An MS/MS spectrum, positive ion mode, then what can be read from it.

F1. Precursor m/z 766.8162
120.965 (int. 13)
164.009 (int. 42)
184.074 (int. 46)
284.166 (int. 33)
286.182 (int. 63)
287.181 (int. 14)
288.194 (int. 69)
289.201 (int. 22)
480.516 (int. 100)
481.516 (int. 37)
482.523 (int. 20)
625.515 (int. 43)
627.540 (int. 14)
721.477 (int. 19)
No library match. No confident formula. Observed at 10.0 min.

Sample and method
Study organism: Pseudomonas aeruginosa group
Instrument: maXis
Study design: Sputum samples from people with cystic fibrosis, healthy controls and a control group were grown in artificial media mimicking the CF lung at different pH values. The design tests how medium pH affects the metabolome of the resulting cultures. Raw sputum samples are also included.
Material: sputum culture in artificial CF medium
Setting: pH 5.5
Health: cystic fibrosis
Title: WinCF pH Experiments
Repository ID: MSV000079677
